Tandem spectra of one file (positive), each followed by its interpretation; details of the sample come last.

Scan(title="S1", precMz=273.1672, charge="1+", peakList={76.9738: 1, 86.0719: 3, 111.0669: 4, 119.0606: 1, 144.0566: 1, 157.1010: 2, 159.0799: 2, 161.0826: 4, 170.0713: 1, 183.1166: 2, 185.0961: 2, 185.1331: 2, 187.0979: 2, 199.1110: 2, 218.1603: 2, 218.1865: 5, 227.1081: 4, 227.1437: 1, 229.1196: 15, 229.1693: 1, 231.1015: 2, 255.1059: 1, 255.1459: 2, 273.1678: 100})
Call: Ion formula C12H26NaO5+; adduct and structure open. This ion alone may not settle the call. RT = 3.9 min

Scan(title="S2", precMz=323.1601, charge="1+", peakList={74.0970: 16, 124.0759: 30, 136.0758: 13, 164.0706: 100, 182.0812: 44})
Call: Best ion formula, uncertain: C16H23N2O5+. (p = 0.51). RT = 3.7 min.
Assigned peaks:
74.0970: C4H12N+
124.0759: C7H10NO+ (C9H13NO4 lost)
136.0758: C8H10NO+ (C8H13NO4 lost)
164.0706: C9H10NO2+ (C7H13NO3 lost)
182.0812: C9H12NO3+ (C7H11NO2 lost)

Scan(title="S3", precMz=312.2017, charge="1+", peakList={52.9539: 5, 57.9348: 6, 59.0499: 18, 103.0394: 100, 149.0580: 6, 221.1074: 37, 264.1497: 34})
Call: Ion C13H30NO7+, likely [M+NH4]+ of C13H26O7; structure open. (p = 0.82). RT = 3.7 min.
Assigned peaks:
59.0499: C3H7O+
103.0394: C4H7O3+

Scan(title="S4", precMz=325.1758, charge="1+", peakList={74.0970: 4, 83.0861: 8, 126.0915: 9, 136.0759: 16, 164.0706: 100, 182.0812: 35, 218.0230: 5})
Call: Best ion formula, uncertain: C16H25N2O5+. This spectrum alone may not be enough to confirm it. (p = 0.72). RT = 3.6 min.
Assigned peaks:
74.0970: C4H12N+
83.0861: C6H11+
126.0915: C7H12NO+ (C9H13NO4 lost)
136.0759: C8H10NO+ (C8H15NO4 lost)
164.0706: C9H10NO2+ (C7H15NO3 lost)
182.0812: C9H12NO3+ (C7H13NO2 lost)

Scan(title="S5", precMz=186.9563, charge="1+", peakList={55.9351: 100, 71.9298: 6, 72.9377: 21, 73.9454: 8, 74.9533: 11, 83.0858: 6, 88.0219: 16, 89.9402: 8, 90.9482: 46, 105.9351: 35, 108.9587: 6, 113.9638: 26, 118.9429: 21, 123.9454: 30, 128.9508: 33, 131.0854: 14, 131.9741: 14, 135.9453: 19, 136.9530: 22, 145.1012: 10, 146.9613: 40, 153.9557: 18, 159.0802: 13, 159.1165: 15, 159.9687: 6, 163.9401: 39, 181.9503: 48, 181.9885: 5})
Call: Likely inorganic or metal-containing ion. (p = 0.80). RT = 3.9 min

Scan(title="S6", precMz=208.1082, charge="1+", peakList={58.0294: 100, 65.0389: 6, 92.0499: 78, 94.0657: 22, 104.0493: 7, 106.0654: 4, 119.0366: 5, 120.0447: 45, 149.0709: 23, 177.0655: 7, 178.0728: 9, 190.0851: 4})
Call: Ion C10H14N3O2+, likely [M+H]+ of C10H13N3O2; structure open. (p = 0.86). RT = 3.6 min.
Candidates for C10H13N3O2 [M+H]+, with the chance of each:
CNC(=O)C(=O)N(NC)c1ccccc1 (in silico) 0.12
1-(methylamino)-3-(2-oxoethyl)-1-phenylurea, CNN(C(=O)NCC=O)c1ccccc1 0.03
CNN(C(=O)N(C)C=O)c1ccccc1 (in silico) 0.03
not listed 0.82
Assigned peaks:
58.0294: C2H4NO+ (C8H10N2O lost)
65.0389: C5H5+ (C5H9N3O2 lost)
92.0499: C6H6N+ (C4H8N2O2 lost)
94.0657: C6H8N+ (C4H6N2O2 lost)
104.0493: C7H6N+ (C3H8N2O2 lost)
106.0654: C7H8N+ (C3H6N2O2 lost)
120.0447: C7H6NO+ (C3H8N2O lost)
149.0709: C8H9N2O+ (C2H5NO lost)
177.0655: C9H9N2O2+ (CH5N lost)

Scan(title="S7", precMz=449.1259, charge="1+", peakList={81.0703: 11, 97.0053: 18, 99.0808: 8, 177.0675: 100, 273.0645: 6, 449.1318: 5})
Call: Tentatively CCC1(COP(C)(=O)OCC2(CC)COP(C)(=O)OC2)COP(C)(=O)OC1 (C15H31O9P3, [M+H]+). (p = 0.68). RT = 3.6 min.
Candidates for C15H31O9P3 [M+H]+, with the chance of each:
CCC1(COP(C)(=O)OCC2(CC)COP(C)(=O)OC2)COP(C)(=O)OC1 0.68
not listed 0.32
Assigned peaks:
81.0703: C6H9+
97.0053: CH6O3P+
99.0808: C6H11O+
177.0675: C7H14O3P+
273.0645: C8H19O6P2+ (C7H13O3P lost)

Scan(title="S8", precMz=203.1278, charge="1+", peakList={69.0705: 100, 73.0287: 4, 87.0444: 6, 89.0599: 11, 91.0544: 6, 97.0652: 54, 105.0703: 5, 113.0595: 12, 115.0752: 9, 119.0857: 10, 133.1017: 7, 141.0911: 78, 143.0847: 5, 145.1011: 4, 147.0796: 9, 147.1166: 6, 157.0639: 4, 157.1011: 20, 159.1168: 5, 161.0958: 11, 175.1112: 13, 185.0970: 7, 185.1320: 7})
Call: Ion C10H19O4+, likely [M+H]+ of C10H18O4; structure open. (p = 0.74). RT = 3.8 min.
Candidates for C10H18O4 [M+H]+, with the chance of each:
2-(2-hydroxyethoxy)ethyl 2,3-dimethylbut-2-enoate, CC(C)=C(C)C(=O)OCCOCCO 0.10
not listed 0.90
Assigned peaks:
69.0705: C5H9+ (C5H10O4 lost)
73.0287: C3H5O2+ (C7H14O2 lost)
87.0444: C4H7O2+ (C6H12O2 lost)
89.0599: C4H9O2+ (C6H10O2 lost)
91.0544: C7H7+ (C3H12O4 lost)
97.0652: C6H9O+ (C4H10O3 lost)
105.0703: C8H9+ (C2H10O4 lost)
113.0595: C6H9O2+ (C4H10O2 lost)
115.0752: C6H11O2+ (C4H8O2 lost)
119.0857: C9H11+ (CH8O4 lost)
141.0911: C8H13O2+ (C2H6O2 lost)

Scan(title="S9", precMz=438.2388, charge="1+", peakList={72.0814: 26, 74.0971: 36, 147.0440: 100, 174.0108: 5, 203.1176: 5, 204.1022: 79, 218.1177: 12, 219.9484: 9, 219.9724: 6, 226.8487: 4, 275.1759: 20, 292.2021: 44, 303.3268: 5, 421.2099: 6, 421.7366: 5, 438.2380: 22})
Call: Tentatively Dicoumaroyl Spermidine, O=C(C=Cc1ccc(O)cc1)NCCCCNCCCNC(=O)C=Cc1ccc(O)cc1 (C25H31N3O4, [M+H]+). (p = 0.51). RT = 3.7 min.
Candidates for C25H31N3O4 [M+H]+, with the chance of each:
Dicoumaroyl Spermidine, O=C(C=Cc1ccc(O)cc1)NCCCCNCCCNC(=O)C=Cc1ccc(O)cc1 0.51
O=C1CC(c2ccc(O)cc2)NCCCN(C(=O)C=Cc2ccc(O)cc2)CCCCN1 0.09
O=C1CC(c2ccc(O)cc2)NCCCCN(C(=O)C=Cc2ccc(O)cc2)CCCN1 (in silico) 0.03
not listed 0.37
Assigned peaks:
72.0814: C4H10N+
74.0971: C4H12N+
147.0440: C9H7O2+
203.1176: C12H15N2O+
204.1022: C12H14NO2+
218.1177: C13H16NO2+
275.1759: C16H23N2O2+ (C9H9NO2 lost)
292.2021: C16H26N3O2+ (C9H6O2 lost)
438.2380: C25H32N3O4+ (precursor)

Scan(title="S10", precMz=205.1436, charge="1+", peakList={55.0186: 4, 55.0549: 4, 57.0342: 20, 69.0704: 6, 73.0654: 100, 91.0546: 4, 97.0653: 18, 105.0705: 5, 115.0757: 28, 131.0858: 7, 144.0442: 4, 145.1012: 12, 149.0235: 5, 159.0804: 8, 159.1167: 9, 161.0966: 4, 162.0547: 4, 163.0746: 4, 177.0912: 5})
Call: Ion C10H21O4+, likely [M+H]+ of C10H20O4; structure open. (p = 0.82). RT = 3.6 min.
Assigned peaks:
55.0186: C3H3O+ (C7H18O3 lost)
55.0549: C4H7+ (C6H14O4 lost)
57.0342: C3H5O+ (C7H16O3 lost)
69.0704: C5H9+ (C5H12O4 lost)
73.0654: C4H9O+ (C6H12O3 lost)
91.0546: C7H7+ (C3H14O4 lost)
97.0653: C6H9O+ (C4H12O3 lost)
105.0705: C8H9+ (C2H12O4 lost)
115.0757: C6H11O2+ (C4H10O2 lost)

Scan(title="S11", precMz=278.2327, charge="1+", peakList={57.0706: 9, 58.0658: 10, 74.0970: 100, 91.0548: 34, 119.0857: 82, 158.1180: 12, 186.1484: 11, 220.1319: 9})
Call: Best ion formula, uncertain: C14H32NO4+. (p = 0.71). RT = 3.6 min.
Assigned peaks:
57.0706: C4H9+
58.0658: C3H8N+
74.0970: C4H12N+
91.0548: C7H7+ (C7H25NO4 lost)
119.0857: C9H11+ (C5H21NO4 lost)

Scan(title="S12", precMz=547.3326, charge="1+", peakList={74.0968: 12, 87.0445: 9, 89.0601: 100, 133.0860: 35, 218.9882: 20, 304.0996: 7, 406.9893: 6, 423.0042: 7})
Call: Likely dodecaethylene glycol, OCCOCCOCCOCCOCCOCCOCCOCCOCCOCCOCCOCCO (C24H50O13, [M+H]+). Likely class: Organooxygen compounds. (p = 0.81). RT = 3.7 min.
Candidates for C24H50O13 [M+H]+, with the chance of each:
dodecaethylene glycol, OCCOCCOCCOCCOCCOCCOCCOCCOCCOCCOCCOCCO 0.81
not listed 0.19
Assigned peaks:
87.0445: C4H7O2+
89.0601: C4H9O2+
133.0860: C6H13O3+

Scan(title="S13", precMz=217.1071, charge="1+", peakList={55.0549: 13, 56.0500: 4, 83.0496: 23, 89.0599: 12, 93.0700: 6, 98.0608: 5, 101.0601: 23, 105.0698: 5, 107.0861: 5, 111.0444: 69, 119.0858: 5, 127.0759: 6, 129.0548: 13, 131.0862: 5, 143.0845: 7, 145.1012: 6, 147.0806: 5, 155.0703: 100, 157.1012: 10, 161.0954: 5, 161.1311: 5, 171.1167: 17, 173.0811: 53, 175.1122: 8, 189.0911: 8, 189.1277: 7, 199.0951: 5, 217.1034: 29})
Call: Ion C10H17O5+, likely [M+H]+ of C10H16O5; structure open. (p = 0.85). RT = 3.8 min.
Candidates, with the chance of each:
Lactone G (AA-DEG), O=C1CCCCC(=O)OCCOCCO1 as [M+H]+ 0.30
bis(2-hydroxyethyl) hexanedioate, O=C(CCCCC(=O)OCCO)OCCO as [M+H-H2O]+ 0.14
not listed 0.56
Assigned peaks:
55.0549: C4H7+ (C6H10O5 lost)
83.0496: C5H7O+ (C5H10O4 lost)
89.0599: C4H9O2+ (C6H8O3 lost)
93.0700: C7H9+ (C3H8O5 lost)
101.0601: C5H9O2+ (C5H8O3 lost)
105.0698: C8H9+ (C2H8O5 lost)
107.0861: C8H11+ (C2H6O5 lost)
111.0444: C6H7O2+ (C4H10O3 lost)
119.0858: C9H11+ (CH6O5 lost)
127.0759: C7H11O2+ (C3H6O3 lost)
129.0548: C6H9O3+ (C4H8O2 lost)
155.0703: C8H11O3+ (C2H6O2 lost)
173.0811: C8H13O4+ (C2H4O lost)

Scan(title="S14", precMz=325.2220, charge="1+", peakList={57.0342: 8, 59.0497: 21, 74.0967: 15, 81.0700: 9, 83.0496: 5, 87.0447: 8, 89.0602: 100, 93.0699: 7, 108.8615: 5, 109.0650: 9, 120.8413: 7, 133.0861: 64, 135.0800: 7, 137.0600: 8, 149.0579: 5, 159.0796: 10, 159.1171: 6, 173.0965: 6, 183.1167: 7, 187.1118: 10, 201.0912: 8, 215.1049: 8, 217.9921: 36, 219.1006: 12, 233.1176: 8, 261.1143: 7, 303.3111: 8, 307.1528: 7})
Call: Ion C15H33O7+, likely [M+H]+ of C15H32O7; structure open. (p = 0.85). RT = 3.8 min.
Assigned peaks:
57.0342: C3H5O+
59.0497: C3H7O+
81.0700: C6H9+
83.0496: C5H7O+
87.0447: C4H7O2+
89.0602: C4H9O2+
93.0699: C7H9+
109.0650: C7H9O+
133.0861: C6H13O3+ (C9H20O4 lost)
135.0800: C9H11O+ (C6H22O6 lost)
137.0600: C8H9O2+ (C7H24O5 lost)
159.1171: C12H15+ (C3H18O7 lost)
173.0965: C12H13O+ (C3H20O6 lost)

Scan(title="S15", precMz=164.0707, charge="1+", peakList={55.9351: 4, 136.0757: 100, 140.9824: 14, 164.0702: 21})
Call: Ion formula C9H10NO2+; adduct and structure open. A better scan would help confirm this. (p = 0.98). RT = 3.7 min.
Assigned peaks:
136.0757: C8H10NO+ (CO lost)
164.0702: C9H10NO2+ (precursor)

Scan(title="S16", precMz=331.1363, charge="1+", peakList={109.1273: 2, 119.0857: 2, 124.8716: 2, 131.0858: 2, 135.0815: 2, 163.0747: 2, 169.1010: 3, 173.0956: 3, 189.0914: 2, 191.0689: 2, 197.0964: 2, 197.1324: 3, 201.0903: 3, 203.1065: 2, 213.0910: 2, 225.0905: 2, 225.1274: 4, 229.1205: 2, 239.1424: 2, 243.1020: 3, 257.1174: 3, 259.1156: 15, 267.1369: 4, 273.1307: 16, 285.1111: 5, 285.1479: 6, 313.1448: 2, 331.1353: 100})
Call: Ion formula C13H24NaO8+; adduct and structure open. This ion alone may not settle the call. RT = 3.8 min

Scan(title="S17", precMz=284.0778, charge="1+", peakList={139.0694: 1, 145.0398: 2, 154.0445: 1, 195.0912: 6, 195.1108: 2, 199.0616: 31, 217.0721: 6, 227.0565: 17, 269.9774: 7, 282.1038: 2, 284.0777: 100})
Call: Ion C13H10N5O3+, likely [M+H]+ of C13H9N5O3; structure open. (p = 0.72). RT = 3.7 min.
Assigned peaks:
145.0398: C8H5N2O+ (C5H5N3O2 lost)
199.0616: C10H7N4O+ (C3H3NO2 lost)
217.0721: C10H9N4O2+ (C3HNO lost)
227.0565: C11H7N4O2+ (C2H3NO lost)
284.0777: C13H10N5O3+ (precursor)

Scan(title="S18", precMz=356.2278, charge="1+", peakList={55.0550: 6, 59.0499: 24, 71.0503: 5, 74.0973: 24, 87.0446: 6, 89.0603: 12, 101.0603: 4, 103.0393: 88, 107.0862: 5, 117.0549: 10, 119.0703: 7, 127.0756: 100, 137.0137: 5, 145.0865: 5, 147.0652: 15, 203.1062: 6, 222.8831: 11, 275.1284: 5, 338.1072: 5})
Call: Best ion formula, uncertain: C15H34NO8+. (p = 0.85). RT = 3.9 min.
Assigned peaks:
55.0550: C4H7+
59.0499: C3H7O+
87.0446: C4H7O2+
89.0603: C4H9O2+
101.0603: C5H9O2+
103.0393: C4H7O3+
107.0862: C8H11+
117.0549: C5H9O3+
119.0703: C5H11O3+
127.0756: C7H11O2+
145.0865: C7H13O3+
147.0652: C6H11O4+

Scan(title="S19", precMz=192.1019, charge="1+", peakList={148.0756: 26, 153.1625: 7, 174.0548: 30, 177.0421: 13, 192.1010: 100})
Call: Best ion formula, uncertain: C11H14NO2+. RT = 3.9 min

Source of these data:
Source given for the study: environmental samples
Instrument: Q Exactive HF
Preparation in this study: Solid phase extraction of river water on C18, HLB or PPL cartridges; analysis by LC-MS/MS on a Q Exactive HF.
Extract: C18 solid phase extraction
Material: river water dissolved organic matter
Dataset: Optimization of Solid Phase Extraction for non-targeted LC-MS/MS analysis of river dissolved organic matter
